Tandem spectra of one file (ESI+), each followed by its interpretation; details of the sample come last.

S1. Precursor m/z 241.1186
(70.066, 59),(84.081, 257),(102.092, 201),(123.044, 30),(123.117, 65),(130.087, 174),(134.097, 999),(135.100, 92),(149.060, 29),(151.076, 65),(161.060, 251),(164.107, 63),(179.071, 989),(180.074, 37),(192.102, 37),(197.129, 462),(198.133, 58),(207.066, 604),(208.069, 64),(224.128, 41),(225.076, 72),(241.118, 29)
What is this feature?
Ion formula probably C11H17N2O4+. Retention time: 106 s.
Fragment ions: 241.118 C11H17N2O4+ (precursor) | 197.129 C10H17N2O2+ | 179.071 C10H11O3+ | 164.107 C10H14NO+ | 161.060 C10H9O2+ | 151.076 C9H11O2+ | 134.097 C9H12N+ | 130.087 C6H12NO2+ | 123.117 C9H15+ | 102.092 C5H12NO+ | 84.081 C5H10N+ | 70.066 C4H8N+

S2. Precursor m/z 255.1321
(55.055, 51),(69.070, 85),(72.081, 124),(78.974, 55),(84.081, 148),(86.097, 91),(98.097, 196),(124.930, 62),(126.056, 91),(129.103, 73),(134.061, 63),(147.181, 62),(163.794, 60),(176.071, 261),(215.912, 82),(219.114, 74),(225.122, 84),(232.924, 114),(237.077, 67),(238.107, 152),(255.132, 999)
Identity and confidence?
Ion C10H20N2NaO4+, likely [M+Na]+ of C10H20N2O4; structure open. This ion alone may not settle the call. Retention time: 107 s.
Fragment ions: 255.132 C10H20N2NaO4+ (precursor) | 225.122 C9H18N2NaO3+ | 134.061 C8H8NO+ | 129.103 C6H13N2O+ | 126.056 C6H8NO2+ | 98.097 C6H12N+ | 86.097 C5H12N+ | 84.081 C5H10N+ | 72.081 C4H10N+ | 69.070 C5H9+ | 55.055 C4H7+

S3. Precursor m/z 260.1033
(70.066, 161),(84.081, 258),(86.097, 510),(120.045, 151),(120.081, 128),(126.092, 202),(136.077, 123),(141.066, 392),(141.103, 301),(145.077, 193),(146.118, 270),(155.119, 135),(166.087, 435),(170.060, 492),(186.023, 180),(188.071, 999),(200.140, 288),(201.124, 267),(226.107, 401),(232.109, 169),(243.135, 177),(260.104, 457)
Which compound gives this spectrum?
Ion formula probably C13H14N3O3+. This ion alone may not settle the call. Retention time: 110 s.
Fragment ions: 260.104 C13H14N3O3+ (precursor) | 232.109 C12H14N3O2+ | 188.071 C11H10NO2+ | 170.060 C11H8NO+ | 166.087 C9H12NO2+ | 145.077 C9H9N2+ | 141.066 C6H9N2O2+ | 136.077 C8H10NO+ | 120.081 C8H10N+ | 120.045 C7H6NO+ | 84.081 C5H10N+ | 70.066 C4H8N+

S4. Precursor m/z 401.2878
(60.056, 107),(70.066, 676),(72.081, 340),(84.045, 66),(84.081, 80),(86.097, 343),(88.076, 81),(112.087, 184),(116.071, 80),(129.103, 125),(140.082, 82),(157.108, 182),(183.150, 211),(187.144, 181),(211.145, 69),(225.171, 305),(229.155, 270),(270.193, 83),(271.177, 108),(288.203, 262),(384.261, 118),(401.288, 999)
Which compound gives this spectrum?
Ion C18H37N6O4+, likely [M+H]+ of C18H36N6O4; structure open. Retention time: 111 s.
Fragment ions: 401.288 C18H37N6O4+ (precursor) | 384.261 C18H34N5O4+ | 288.203 C12H26N5O3+ | 271.177 C12H23N4O3+ | 270.193 C12H24N5O2+ | 229.155 C11H21N2O3+ | 225.171 C11H21N4O+ | 211.145 C11H19N2O2+ | 187.144 C9H19N2O2+ | 183.150 C10H19N2O+ | 157.108 C6H13N4O+ | 140.082 C6H10N3O+ | 129.103 C6H13N2O+ | 116.071 C5H10NO2+ | 112.087 C5H10N3+ | 88.076 C4H10NO+ | 86.097 C5H12N+ | 84.081 C5H10N+ | 84.045 C4H6NO+ | 72.081 C4H10N+ | 70.066 C4H8N+
Candidates for C18H36N6O4 [M+H]+, with the chance of each: Arg-Ile-Ile, CCC(C)C(NC(=O)C(NC(=O)C(N)CCCN=C(N)N)C(C)CC)C(=O)O (0.08) | Arg-Ile-Leu, CCC(C)C(NC(=O)C(N)CCCN=C(N)N)C(=O)NC(CC(C)C)C(=O)O (0.04) | Arg-Leu-Ile, CCC(C)C(NC(=O)C(CC(C)C)NC(=O)C(N)CCCN=C(N)N)C(=O)O (0.04) | none of these (0.84)

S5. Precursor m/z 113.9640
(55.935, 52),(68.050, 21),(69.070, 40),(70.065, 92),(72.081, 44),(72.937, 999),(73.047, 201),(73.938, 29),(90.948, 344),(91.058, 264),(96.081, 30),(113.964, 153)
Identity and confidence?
Likely iron adduct ion: FeC2H4NO+. Retention time: 113 s.

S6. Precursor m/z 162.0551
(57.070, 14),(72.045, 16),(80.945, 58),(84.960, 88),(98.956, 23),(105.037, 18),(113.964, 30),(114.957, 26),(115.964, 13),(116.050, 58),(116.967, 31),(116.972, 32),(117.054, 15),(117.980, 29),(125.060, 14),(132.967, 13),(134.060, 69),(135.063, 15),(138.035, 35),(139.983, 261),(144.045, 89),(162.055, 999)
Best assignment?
Ion C9H8NO2+, likely [M+H]+ of C9H7NO2; structure open. Retention time: 114 s.

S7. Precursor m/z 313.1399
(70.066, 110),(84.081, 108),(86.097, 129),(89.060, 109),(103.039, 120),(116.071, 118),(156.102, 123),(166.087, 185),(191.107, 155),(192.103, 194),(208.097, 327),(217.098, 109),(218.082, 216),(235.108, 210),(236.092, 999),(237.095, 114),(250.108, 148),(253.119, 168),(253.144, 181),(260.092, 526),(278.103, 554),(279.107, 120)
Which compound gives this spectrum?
Ion C14H21N2O6+, likely [M+H]+ of C14H20N2O6; structure open. This scan alone may not settle the call. Retention time: 115 s.
Fragment ions: 278.103 C14H16NO5+ | 260.092 C14H14NO4+ | 253.119 C12H17N2O4+ | 250.108 C13H16NO4+ | 236.092 C12H14NO4+ | 235.108 C12H15N2O3+ | 218.082 C12H12NO3+ | 217.098 C12H13N2O2+ | 208.097 C11H14NO3+ | 192.103 C11H14NO2+ | 191.107 C12H15O2+ | 166.087 C9H12NO2+ | 156.102 C8H14NO2+ | 116.071 C5H10NO2+ | 103.039 C4H7O3+ | 89.060 C4H9O2+ | 86.097 C5H12N+ | 84.081 C5H10N+ | 70.066 C4H8N+

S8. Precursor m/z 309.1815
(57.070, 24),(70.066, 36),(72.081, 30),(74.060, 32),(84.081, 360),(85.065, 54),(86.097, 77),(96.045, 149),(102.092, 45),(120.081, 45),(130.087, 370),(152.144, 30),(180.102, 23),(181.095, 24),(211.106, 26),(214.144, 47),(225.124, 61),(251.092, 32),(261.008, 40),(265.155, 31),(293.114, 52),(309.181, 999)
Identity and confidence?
Ion formula probably C16H25N2O4+. Retention time: 116 s.
Fragment ions: 309.181 C16H25N2O4+ (precursor) | 265.155 C14H21N2O3+ | 225.124 C11H17N2O3+ | 214.144 C11H20NO3+ | 180.102 C10H14NO2+ | 152.144 C10H18N+ | 130.087 C6H12NO2+ | 120.081 C8H10N+ | 102.092 C5H12NO+ | 96.045 C5H6NO+ | 86.097 C5H12N+ | 85.065 C5H9O+ | 84.081 C5H10N+ | 74.060 C3H8NO+ | 72.081 C4H10N+ | 70.066 C4H8N+ | 57.070 C4H9+

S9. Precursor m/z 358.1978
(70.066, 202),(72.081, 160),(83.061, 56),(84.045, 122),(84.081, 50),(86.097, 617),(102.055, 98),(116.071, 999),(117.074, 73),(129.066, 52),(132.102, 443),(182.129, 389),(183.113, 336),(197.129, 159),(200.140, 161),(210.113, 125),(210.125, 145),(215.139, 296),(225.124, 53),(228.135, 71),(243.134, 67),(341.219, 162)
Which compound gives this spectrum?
Tentatively Glu-Leu-Pro, CC(C)CC(NC(=O)C(N)CCC(=O)O)C(=O)N1CCCC1C(=O)O or a related isomer (C16H27N3O6, [M+H]+). Retention time: 117 s.
Fragment ions: 243.134 C11H19N2O4+ | 228.135 C10H18N3O3+ | 225.124 C11H17N2O3+ | 215.139 C10H19N2O3+ | 210.125 C10H16N3O2+ | 210.113 C11H16NO3+ | 200.140 C9H18N3O2+ | 197.129 C10H17N2O2+ | 183.113 C9H15N2O2+ | 182.129 C9H16N3O+ | 132.102 C6H14NO2+ | 129.066 C5H9N2O2+ | 116.071 C5H10NO2+ | 102.055 C4H8NO2+ | 86.097 C5H12N+ | 84.081 C5H10N+ | 84.045 C4H6NO+ | 83.061 C4H7N2+ | 72.081 C4H10N+ | 70.066 C4H8N+
Candidates for C16H27N3O6 [M+H]+, with the chance of each: Glu-Leu-Pro, CC(C)CC(NC(=O)C(N)CCC(=O)O)C(=O)N1CCCC1C(=O)O (0.40) | Glu-Ile-Pro, CCC(C)C(NC(=O)C(N)CCC(=O)O)C(=O)N1CCCC1C(=O)O (0.05) | none of these (0.55)

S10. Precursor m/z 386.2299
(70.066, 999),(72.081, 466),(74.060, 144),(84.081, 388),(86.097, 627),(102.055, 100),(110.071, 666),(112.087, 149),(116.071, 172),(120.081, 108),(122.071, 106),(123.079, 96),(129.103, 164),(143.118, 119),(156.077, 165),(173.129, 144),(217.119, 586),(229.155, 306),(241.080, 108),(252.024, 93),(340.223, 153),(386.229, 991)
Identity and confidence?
Ion C18H32N3O6+, likely [M+H]+ of C18H31N3O6; structure open. Retention time: 118 s.
Fragment ions: 386.229 C18H32N3O6+ (precursor) | 340.223 C17H30N3O4+ | 229.155 C11H21N2O3+ | 217.119 C9H17N2O4+ | 173.129 C8H17N2O2+ | 156.077 C6H10N3O2+ | 143.118 C7H15N2O+ | 129.103 C6H13N2O+ | 122.071 C6H8N3+ | 120.081 C8H10N+ | 116.071 C5H10NO2+ | 112.087 C5H10N3+ | 110.071 C5H8N3+ | 102.055 C4H8NO2+ | 86.097 C5H12N+ | 84.081 C5H10N+ | 74.060 C3H8NO+ | 72.081 C4H10N+ | 70.066 C4H8N+

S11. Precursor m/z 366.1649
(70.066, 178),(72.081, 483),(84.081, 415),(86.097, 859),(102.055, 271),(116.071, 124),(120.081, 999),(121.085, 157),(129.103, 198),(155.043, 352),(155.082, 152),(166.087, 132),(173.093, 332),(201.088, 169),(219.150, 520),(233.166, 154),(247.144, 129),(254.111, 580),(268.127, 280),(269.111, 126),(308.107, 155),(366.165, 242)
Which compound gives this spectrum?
Tentatively Glu-Ala-Phe, CC(NC(=O)C(N)CCC(=O)O)C(=O)NC(Cc1ccccc1)C(=O)O or a related isomer (C17H23N3O6, [M+H]+). Retention time: 120 s.
Fragment ions: 366.165 C17H24N3O6+ (precursor) | 247.144 C14H19N2O2+ | 233.166 C14H21N2O+ | 219.150 C13H19N2O+ | 201.088 C8H13N2O4+ | 173.093 C7H13N2O3+ | 166.087 C9H12NO2+ | 155.082 C7H11N2O2+ | 129.103 C6H13N2O+ | 120.081 C8H10N+ | 116.071 C5H10NO2+ | 102.055 C4H8NO2+ | 86.097 C5H12N+ | 84.081 C5H10N+ | 72.081 C4H10N+ | 70.066 C4H8N+

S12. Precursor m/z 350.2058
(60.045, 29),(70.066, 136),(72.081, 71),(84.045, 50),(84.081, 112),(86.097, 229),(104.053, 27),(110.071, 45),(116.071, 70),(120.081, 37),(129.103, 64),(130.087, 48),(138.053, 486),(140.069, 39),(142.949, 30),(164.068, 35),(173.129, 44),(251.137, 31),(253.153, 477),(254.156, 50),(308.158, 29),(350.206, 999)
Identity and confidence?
Ion C16H29N3NaO4+, likely [M+Na]+ of C16H29N3O4; structure open. This scan alone may not settle the call. Retention time: 121 s.
Fragment ions: 350.206 C16H29N3NaO4+ (precursor) | 308.158 C13H23N3NaO4+ | 253.153 C11H22N2NaO3+ | 251.137 C11H20N2NaO3+ | 173.129 C8H17N2O2+ | 164.068 C7H11NNaO2+ | 140.069 C5H11NNaO2+ | 138.053 C5H9NNaO2+ | 130.087 C6H12NO2+ | 129.103 C6H13N2O+ | 120.081 C8H10N+ | 116.071 C5H10NO2+ | 110.071 C5H8N3+ | 86.097 C5H12N+ | 84.081 C5H10N+ | 84.045 C4H6NO+ | 72.081 C4H10N+ | 70.066 C4H8N+ | 60.045 C2H6NO+

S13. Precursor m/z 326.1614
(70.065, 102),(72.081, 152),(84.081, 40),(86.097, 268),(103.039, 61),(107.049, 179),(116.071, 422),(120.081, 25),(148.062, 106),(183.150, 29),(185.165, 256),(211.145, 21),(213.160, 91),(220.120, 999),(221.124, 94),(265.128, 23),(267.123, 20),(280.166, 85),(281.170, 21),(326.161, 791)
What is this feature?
Ion formula probably C17H20N5O2+. Retention time: 122 s.
Fragment ions: 326.161 C17H20N5O2+ (precursor) | 220.120 C10H14N5O+ | 148.062 C6H6N5+ | 116.071 C5H10NO2+ | 107.049 C7H7O+ | 86.097 C5H12N+ | 84.081 C5H10N+ | 72.081 C4H10N+ | 70.065 C4H8N+
Candidates for C17H19N5O2 [M+H]+, with the chance of each: 4-[[[9-(oxan-2-yl)purin-6-yl]amino]methyl]phenol, Oc1ccc(CNc2ncnc3c2ncn3C2CCCCO2)cc1 (0.30) | 2-[[[9-(oxan-2-yl)purin-6-yl]amino]methyl]phenol, Oc1ccccc1CNc1ncnc2c1ncn2C1CCCCO1 (0.03) | none of these (0.67)

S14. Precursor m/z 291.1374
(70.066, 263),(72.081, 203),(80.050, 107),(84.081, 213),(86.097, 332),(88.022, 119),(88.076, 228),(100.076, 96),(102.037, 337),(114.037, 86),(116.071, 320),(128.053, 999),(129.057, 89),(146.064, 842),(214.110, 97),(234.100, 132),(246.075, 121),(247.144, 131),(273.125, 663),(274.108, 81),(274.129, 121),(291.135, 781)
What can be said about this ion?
By mass alone: 116.071 C5H10NO2+, 100.076 C5H10NO+, 88.076 C4H10NO+, 86.097 C5H12N+, 84.081 C5H10N+, 80.050 C5H6N+, 72.081 C4H10N+, 70.066 C4H8N+. No confident formula. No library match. Retention time: 125 s.

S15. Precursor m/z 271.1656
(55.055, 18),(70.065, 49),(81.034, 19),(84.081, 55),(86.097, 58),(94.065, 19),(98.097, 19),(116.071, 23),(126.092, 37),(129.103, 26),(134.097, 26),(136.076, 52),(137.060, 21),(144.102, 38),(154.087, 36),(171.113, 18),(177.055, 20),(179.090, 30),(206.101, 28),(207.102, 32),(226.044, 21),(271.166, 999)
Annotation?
Ion formula probably C13H23N2O4+. This scan alone may not settle the call. Retention time: 127 s.
Fragment ions: 271.166 C13H23N2O4+ (precursor) | 207.102 C12H15O3+ | 171.113 C8H15N2O2+ | 154.087 C8H12NO2+ | 144.102 C7H14NO2+ | 137.060 C8H9O2+ | 136.076 C8H10NO+ | 134.097 C9H12N+ | 129.103 C6H13N2O+ | 126.092 C7H12NO+ | 116.071 C5H10NO2+ | 98.097 C6H12N+ | 94.065 C6H8N+ | 86.097 C5H12N+ | 84.081 C5H10N+ | 81.034 C5H5O+ | 70.065 C4H8N+ | 55.055 C4H7+

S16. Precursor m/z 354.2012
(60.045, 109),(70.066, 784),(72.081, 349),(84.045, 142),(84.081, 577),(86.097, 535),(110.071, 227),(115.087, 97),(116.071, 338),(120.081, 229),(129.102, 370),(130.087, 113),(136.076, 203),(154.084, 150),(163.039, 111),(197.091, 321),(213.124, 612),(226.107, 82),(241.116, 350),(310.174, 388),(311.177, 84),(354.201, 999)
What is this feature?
Tentatively Val-Thr-Ile, CCC(C)C(NC(=O)C(NC(=O)C(N)C(C)C)C(C)O)C(=O)O or a related isomer (C15H29N3O5, [M+Na]+). This ion alone may not settle the call. Retention time: 130 s.
Fragment ions: 354.201 C15H29N3NaO5+ (precursor) | 310.174 C13H25N3NaO4+ | 241.116 C9H18N2NaO4+ | 226.107 C11H16NO4+ | 213.124 C10H17N2O3+ | 197.091 C7H14N2NaO3+ | 163.039 C9H7O3+ | 154.084 C6H13NNaO2+ | 136.076 C8H10NO+ | 130.087 C6H12NO2+ | 129.102 C6H13N2O+ | 120.081 C8H10N+ | 116.071 C5H10NO2+ | 115.087 C5H11N2O+ | 110.071 C5H8N3+ | 86.097 C5H12N+ | 84.081 C5H10N+ | 84.045 C4H6NO+ | 72.081 C4H10N+ | 70.066 C4H8N+ | 60.045 C2H6NO+

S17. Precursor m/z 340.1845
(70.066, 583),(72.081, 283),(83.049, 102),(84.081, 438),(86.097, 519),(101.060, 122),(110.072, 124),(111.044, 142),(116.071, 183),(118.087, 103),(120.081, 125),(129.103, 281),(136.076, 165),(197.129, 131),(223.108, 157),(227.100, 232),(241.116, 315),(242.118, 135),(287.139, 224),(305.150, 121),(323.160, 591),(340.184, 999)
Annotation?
Ion C14H27N3NaO5+, likely [M+Na]+ of C14H27N3O5; structure open. This scan alone may not settle the call. Retention time: 131 s.
Fragment ions: 340.184 C14H27N3NaO5+ (precursor) | 241.116 C9H18N2NaO4+ | 227.100 C8H16N2NaO4+ | 223.108 C11H15N2O3+ | 197.129 C10H17N2O2+ | 136.076 C8H10NO+ | 129.103 C6H13N2O+ | 120.081 C8H10N+ | 118.087 C5H12NO2+ | 116.071 C5H10NO2+ | 111.044 C6H7O2+ | 110.072 C5H8N3+ | 101.060 C5H9O2+ | 86.097 C5H12N+ | 84.081 C5H10N+ | 83.049 C5H7O+ | 72.081 C4H10N+ | 70.066 C4H8N+

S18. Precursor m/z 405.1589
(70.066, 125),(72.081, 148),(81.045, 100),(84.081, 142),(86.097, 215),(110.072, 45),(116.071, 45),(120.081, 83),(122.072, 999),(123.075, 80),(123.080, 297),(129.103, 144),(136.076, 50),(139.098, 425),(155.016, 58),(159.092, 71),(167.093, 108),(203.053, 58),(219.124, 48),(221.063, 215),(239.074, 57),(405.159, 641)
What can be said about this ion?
By mass alone: 159.092 C10H11N2+, 139.098 C6H11N4+, 136.076 C8H10NO+, 129.103 C6H13N2O+, 122.072 C6H8N3+, 120.081 C8H10N+, 86.097 C5H12N+, 84.081 C5H10N+, 81.045 C4H5N2+, 72.081 C4H10N+, 70.066 C4H8N+. No confident formula. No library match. Retention time: 132 s.

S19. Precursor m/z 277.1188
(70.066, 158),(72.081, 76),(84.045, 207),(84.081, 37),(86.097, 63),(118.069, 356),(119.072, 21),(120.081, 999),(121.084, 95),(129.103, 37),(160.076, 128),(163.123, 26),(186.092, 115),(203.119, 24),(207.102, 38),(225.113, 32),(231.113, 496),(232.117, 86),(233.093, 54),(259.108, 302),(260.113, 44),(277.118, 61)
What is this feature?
Tentatively 3-(5-benzyl-3,6-dioxopiperazin-2-yl)propanoic acid, O=C(O)CCC1NC(=O)C(Cc2ccccc2)NC1=O or a related isomer (C14H16N2O4, [M+H]+). Retention time: 132 s.
Fragment ions: 277.118 C14H17N2O4+ (precursor) | 259.108 C14H15N2O3+ | 233.093 C12H13N2O3+ | 231.113 C13H15N2O2+ | 186.092 C12H12NO+ | 160.076 C10H10NO+ | 120.081 C8H10N+ | 86.097 C5H12N+ | 84.045 C4H6NO+ | 72.081 C4H10N+ | 70.066 C4H8N+
Candidates for C14H16N2O4 [M+H]+, with the chance of each: 3-(5-benzyl-3,6-dioxopiperazin-2-yl)propanoic acid, O=C(O)CCC1NC(=O)C(Cc2ccccc2)NC1=O (0.65) | none of these (0.35)

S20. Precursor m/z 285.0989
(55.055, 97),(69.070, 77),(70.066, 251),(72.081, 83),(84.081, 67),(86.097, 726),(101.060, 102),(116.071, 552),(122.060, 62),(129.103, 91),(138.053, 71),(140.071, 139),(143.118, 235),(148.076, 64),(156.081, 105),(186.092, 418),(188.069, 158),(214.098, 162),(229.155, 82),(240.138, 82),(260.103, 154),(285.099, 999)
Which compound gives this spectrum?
By mass alone: 156.081 C11H10N+, 143.118 C7H15N2O+, 140.071 C7H10NO2+, 129.103 C6H13N2O+, 122.060 C7H8NO+, 116.071 C5H10NO2+, 101.060 C5H9O2+, 86.097 C5H12N+, 84.081 C5H10N+, 72.081 C4H10N+, 70.066 C4H8N+, 69.070 C5H9+, 55.055 C4H7+. Formula candidates: C14H13N4O3+ (73% of fragment height). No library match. Retention time: 136 s.

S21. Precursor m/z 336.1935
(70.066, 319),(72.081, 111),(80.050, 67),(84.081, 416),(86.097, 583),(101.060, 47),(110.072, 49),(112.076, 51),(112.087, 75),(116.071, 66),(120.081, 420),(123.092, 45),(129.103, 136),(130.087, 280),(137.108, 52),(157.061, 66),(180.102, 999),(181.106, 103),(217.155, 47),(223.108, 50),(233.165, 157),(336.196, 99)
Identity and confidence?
Ion formula probably C17H26N3O4+. Retention time: 136 s.
Fragment ions: 336.196 C17H26N3O4+ (precursor) | 233.165 C14H21N2O+ | 223.108 C11H15N2O3+ | 217.155 C10H21N2O3+ | 180.102 C10H14NO2+ | 157.061 C6H9N2O3+ | 137.108 C8H13N2+ | 130.087 C6H12NO2+ | 129.103 C6H13N2O+ | 123.092 C7H11N2+ | 120.081 C8H10N+ | 116.071 C5H10NO2+ | 112.087 C5H10N3+ | 112.076 C6H10NO+ | 110.072 C5H8N3+ | 101.060 C5H9O2+ | 86.097 C5H12N+ | 84.081 C5H10N+ | 80.050 C5H6N+ | 72.081 C4H10N+ | 70.066 C4H8N+

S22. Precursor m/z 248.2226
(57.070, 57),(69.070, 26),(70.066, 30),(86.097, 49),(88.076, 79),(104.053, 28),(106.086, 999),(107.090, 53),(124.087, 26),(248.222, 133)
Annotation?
Ion C13H30NO3+, likely [M+H]+ of C13H29NO3; structure open. Retention time: 138 s.
Fragment ions: 248.222 C13H30NO3+ (precursor) | 106.086 C4H12NO2+ | 88.076 C4H10NO+ | 86.097 C5H12N+ | 57.070 C4H9+

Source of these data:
Source: Homo sapiens
MS platform: Q Exactive
Material: feces
Material form: aqueous
Method: Q Exactive, C18 reverse phase, positive mode
Treatment: omnivore diet
Extract: methanol-water (1:1)
Dataset: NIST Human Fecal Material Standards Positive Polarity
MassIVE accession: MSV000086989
